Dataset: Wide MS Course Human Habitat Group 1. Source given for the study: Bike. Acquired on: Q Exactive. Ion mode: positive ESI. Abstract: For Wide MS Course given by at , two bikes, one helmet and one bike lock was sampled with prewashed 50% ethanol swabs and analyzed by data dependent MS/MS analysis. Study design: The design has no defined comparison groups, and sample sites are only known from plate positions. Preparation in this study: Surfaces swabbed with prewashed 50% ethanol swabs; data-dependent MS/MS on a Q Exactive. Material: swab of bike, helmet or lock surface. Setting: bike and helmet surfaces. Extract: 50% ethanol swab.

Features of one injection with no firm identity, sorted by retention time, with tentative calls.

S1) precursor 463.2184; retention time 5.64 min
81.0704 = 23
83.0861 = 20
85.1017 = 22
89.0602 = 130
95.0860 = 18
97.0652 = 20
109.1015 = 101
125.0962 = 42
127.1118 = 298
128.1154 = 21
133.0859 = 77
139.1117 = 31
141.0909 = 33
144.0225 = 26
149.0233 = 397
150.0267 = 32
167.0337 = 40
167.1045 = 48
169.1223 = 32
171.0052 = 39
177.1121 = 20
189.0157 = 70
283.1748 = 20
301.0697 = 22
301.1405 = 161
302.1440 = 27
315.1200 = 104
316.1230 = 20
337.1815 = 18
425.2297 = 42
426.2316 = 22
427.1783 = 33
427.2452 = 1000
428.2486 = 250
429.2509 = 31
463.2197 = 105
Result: By mass alone: 133.0859 C6H13O3+, 127.1118 C8H15O+, 109.1015 C8H13+, 89.0602 C4H9O2+.

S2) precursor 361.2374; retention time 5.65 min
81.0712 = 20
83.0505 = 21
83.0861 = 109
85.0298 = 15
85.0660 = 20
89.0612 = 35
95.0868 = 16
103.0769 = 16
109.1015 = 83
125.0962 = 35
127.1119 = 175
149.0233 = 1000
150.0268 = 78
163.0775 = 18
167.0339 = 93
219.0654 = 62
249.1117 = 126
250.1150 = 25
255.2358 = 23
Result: Likely formula C22H32O4 ([M+H]+, ion C22H33O4+).
Possible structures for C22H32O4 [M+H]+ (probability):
- 2-[(E)-tetradec-9-enoxy]carbonylbenzoic acid, CCCCC=CCCCCCCCCOC(=O)c1ccccc1C(=O)O 6%
- 2-[(E)-tetradec-10-enoxy]carbonylbenzoic acid, CCCC=CCCCCCCCCCOC(=O)c1ccccc1C(=O)O 5%
- 2-[(E)-tetradec-8-enoxy]carbonylbenzoic acid, CCCCCC=CCCCCCCCOC(=O)c1ccccc1C(=O)O 4%
- 2-[(E)-tetradec-7-enoxy]carbonylbenzoic acid, CCCCCCC=CCCCCCCOC(=O)c1ccccc1C(=O)O 4%
- 2-[(E)-tetradec-12-enoxy]carbonylbenzoic acid, CC=CCCCCCCCCCCCOC(=O)c1ccccc1C(=O)O 4%
- none of these 77%
Fragment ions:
- 83.0861 C6H11+
- 109.1015 C8H13+
- 127.1119 C8H15O+
- 167.0339 C8H7O4+
- 219.0654 C12H11O4+
- 249.1117 C14H17O4+

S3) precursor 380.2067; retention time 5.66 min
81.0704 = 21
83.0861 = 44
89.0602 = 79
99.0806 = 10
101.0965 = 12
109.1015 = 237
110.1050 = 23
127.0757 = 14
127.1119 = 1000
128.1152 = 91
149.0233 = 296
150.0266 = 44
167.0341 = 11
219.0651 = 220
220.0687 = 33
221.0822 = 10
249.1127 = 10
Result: Likely formula C20H26O6 ([M+NH4]+, ion C20H30NO6+). Class: Benzene and substituted derivatives.
Fragment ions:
- 83.0861 C6H11+
- 89.0602 C4H9O2+
- 109.1015 C8H13+
- 127.1119 C8H15O+
- 219.0651 C12H11O4+

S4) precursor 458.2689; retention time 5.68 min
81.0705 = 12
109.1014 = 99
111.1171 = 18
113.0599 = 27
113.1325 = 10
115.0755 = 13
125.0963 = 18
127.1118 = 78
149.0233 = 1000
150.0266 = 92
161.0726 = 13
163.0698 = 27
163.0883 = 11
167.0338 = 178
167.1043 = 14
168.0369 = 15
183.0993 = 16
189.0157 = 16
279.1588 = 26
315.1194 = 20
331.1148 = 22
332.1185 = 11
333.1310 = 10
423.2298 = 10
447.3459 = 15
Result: Best ion formula, uncertain: C30H36NO3+.
Fragment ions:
- 109.1014 C8H13+
- 127.1118 C8H15O+

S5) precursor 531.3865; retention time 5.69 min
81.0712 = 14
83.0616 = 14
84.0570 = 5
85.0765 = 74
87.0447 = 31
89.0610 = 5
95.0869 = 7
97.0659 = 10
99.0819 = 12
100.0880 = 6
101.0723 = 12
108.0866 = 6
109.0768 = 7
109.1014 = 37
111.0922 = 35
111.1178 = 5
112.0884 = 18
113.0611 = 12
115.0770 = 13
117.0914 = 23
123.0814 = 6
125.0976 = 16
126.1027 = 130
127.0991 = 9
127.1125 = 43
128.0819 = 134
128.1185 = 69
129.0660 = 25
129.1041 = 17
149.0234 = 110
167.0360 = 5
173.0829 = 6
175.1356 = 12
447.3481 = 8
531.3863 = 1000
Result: By mass alone: 129.0660 C5H9N2O2+, 128.0819 C5H10N3O+, 127.1125 C8H15O+, 117.0914 C6H13O2+, 111.0922 C6H11N2+, 109.1014 C8H13+, 109.0768 C6H9N2+, 87.0447 C4H7O2+, 85.0765 C4H9N2+.

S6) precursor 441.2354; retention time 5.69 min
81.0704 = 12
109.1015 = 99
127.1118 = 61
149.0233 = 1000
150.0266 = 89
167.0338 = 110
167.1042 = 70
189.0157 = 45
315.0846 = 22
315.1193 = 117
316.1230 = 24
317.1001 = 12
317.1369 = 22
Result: By mass alone: 127.1118 C8H15O+, 109.1015 C8H13+. Tentative formulas, best first: C23H34N2NaO5+ 0.10.

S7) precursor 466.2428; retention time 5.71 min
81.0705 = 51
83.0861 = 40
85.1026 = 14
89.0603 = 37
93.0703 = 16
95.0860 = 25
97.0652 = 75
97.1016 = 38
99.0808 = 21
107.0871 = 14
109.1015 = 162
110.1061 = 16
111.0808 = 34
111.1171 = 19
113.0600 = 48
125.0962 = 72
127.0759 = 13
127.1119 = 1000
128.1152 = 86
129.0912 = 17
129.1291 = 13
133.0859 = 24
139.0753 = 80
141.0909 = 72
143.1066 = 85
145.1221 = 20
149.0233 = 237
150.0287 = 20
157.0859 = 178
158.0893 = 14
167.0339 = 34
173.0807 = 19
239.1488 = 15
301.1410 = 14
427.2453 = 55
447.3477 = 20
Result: Best ion formula, uncertain: C24H36NO8+. The call may need more than this one scan.
Fragment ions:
- 81.0705 C6H9+
- 97.0652 C6H9O+
- 109.1015 C8H13+
- 113.0600 C6H9O2+
- 127.1119 C8H15O+
- 139.0753 C8H11O2+
- 141.0909 C8H13O2+
- 143.1066 C8H15O2+
- 157.0859 C8H13O3+

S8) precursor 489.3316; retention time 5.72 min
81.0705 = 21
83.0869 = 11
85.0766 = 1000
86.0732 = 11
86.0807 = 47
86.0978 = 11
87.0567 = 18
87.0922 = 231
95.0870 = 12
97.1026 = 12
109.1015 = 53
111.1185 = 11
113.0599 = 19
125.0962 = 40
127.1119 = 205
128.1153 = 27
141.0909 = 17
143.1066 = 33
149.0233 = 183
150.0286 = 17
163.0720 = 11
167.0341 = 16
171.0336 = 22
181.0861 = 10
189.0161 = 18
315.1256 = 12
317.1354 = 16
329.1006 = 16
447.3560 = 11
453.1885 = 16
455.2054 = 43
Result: By mass alone: 127.1119 C8H15O+, 109.1015 C8H13+, 87.0922 C4H11N2+, 85.0766 C4H9N2+. Tentative formulas, best first: C28H45N2O5+ 0.41.

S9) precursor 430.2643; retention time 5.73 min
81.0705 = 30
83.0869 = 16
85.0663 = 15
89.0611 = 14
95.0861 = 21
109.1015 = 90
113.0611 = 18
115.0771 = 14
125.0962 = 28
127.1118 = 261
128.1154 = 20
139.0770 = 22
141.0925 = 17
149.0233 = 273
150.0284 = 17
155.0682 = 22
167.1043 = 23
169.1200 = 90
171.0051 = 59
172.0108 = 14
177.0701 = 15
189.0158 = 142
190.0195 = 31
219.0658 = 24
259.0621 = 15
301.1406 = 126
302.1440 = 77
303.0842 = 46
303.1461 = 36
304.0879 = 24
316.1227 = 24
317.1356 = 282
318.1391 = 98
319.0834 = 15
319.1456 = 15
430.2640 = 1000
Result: By mass alone: 127.1118 C8H15O+, 109.1015 C8H13+, 95.0861 C7H11+, 81.0705 C6H9+.

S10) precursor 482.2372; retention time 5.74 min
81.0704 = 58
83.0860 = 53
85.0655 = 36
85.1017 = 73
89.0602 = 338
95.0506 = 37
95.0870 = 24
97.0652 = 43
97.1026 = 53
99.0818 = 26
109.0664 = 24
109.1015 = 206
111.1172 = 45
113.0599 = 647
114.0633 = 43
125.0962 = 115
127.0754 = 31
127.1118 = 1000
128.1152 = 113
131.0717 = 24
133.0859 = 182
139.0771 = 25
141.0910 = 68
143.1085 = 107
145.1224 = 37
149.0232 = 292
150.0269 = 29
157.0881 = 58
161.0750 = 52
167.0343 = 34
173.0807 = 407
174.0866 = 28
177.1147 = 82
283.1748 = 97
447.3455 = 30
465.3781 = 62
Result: Best ion formula, uncertain: C24H36NO9+.
Fragment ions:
- 81.0704 C6H9+
- 83.0860 C6H11+
- 85.1017 C6H13+
- 89.0602 C4H9O2+
- 97.0652 C6H9O+
- 109.1015 C8H13+
- 111.1172 C8H15+
- 113.0599 C6H9O2+
- 127.1118 C8H15O+
- 133.0859 C6H13O3+
- 141.0910 C8H13O2+
- 173.0807 C8H13O4+
- 283.1748 C12H27O7+

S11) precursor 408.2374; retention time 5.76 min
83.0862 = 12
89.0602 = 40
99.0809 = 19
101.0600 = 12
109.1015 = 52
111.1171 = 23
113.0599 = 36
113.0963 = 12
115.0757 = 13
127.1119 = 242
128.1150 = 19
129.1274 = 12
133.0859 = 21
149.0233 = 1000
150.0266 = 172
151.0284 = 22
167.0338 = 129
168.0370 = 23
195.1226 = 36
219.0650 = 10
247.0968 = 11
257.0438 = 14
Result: By mass alone: 127.1119 C8H15O+, 109.1015 C8H13+.

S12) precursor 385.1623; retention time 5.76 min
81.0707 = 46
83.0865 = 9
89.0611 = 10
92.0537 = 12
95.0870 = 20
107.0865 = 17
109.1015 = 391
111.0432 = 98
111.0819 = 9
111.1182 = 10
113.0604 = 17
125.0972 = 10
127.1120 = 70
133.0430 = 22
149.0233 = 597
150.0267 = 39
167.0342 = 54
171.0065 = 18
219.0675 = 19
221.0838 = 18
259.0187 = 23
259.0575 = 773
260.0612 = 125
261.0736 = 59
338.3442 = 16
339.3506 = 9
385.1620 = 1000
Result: Likely formula C20H26O6 ([M+Na]+, ion C20H26NaO6+).
Fragment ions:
- 81.0707 C6H9+
- 109.1015 C8H13+
- 111.0432 C6H7O2+
- 127.1120 C8H15O+
- 167.0342 C8H7O4+
- 259.0575 C12H12NaO5+
- 261.0736 C12H14NaO5+
- 385.1620 C20H26NaO6+ precursor

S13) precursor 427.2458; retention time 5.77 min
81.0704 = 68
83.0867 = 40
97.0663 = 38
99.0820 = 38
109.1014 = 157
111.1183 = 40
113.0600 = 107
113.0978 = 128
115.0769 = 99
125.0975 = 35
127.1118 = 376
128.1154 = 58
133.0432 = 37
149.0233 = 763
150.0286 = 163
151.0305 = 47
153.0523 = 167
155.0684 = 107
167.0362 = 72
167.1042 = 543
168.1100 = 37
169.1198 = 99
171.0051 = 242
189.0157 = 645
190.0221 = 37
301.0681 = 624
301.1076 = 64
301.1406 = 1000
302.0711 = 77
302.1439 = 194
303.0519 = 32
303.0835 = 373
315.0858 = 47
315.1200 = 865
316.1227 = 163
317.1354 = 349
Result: By mass alone: 127.1118 C8H15O+, 113.0600 C6H9O2+, 109.1014 C8H13+, 81.0704 C6H9+. Tentative formulas, best first: C24H36NaO5+ 0.25.

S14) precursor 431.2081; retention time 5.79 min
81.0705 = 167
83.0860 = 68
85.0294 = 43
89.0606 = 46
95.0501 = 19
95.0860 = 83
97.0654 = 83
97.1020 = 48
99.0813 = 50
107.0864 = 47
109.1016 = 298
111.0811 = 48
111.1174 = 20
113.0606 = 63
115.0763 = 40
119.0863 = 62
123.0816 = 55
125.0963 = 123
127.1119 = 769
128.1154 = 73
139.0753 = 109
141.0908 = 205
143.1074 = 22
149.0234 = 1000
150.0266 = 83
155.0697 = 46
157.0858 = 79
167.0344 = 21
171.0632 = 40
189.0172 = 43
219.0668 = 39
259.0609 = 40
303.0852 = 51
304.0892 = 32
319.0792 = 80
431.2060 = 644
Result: By mass alone: 157.0858 C8H13O3+, 127.1119 C8H15O+, 109.1016 C8H13+, 97.0654 C6H9O+, 95.0860 C7H11+, 83.0860 C6H11+, 81.0705 C6H9+. Tentative formulas, best first: C24H31O7+ 0.13.

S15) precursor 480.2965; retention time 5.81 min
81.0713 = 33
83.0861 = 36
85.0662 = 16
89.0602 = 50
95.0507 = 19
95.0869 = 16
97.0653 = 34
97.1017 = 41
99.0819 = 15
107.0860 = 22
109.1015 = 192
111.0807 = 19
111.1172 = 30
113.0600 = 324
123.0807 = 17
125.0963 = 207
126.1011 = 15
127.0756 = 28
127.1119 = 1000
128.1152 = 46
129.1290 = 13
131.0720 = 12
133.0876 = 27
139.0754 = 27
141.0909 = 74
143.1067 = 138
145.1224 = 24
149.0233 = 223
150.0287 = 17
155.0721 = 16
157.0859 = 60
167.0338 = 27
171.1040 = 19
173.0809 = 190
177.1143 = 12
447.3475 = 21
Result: Tentative formulas, best first: C26H42NO7+ 0.52. Assuming C26H42NO7+: assigned ions: 173.0809 C8H13O4+, 157.0859 C8H13O3+, 143.1067 C8H15O2+, 141.0909 C8H13O2+, 127.1119 C8H15O+, 113.0600 C6H9O2+, 109.1015 C8H13+, 97.1017 C7H13+.
